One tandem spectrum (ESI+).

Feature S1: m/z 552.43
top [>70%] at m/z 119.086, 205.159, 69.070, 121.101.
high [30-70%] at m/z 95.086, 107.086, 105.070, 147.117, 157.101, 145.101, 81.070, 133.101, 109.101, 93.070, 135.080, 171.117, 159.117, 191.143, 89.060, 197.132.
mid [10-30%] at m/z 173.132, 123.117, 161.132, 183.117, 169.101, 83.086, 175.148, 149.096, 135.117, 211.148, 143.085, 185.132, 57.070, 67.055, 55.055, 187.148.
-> Small ions: 171.117 C13H15+, 169.101 C13H13+, 161.132 C12H17+, 159.117 C12H15+, 157.101 C12H13+, 147.117 C11H15+, 143.085 C11H11+, 135.080 C9H11O+, 133.101 C10H13+, 123.117 C9H15+, 119.086 C9H11+, 109.101 C8H13+, 107.086 C8H11+, 105.070 C8H9+, 95.086 C7H11+, 93.070 C7H9+, 89.060 C4H9O2+, 83.086 C6H11+, 81.070 C6H9+, 69.070 C5H9+, 67.055 C5H7+, 57.070 C4H9+, 55.055 C4H7+. Often a marker: 89.060 (polyethylene glycol unit); isomers are possible. No confident formula. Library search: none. RT 10.7 min.

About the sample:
Source: Euphorbiaceae
Instrument: Q-Exactive Plus
Preparation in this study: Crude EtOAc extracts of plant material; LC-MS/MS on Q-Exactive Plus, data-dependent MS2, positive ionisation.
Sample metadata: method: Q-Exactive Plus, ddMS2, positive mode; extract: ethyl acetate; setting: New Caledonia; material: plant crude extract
Dataset: New Caledonian Euphorbiaceae part2
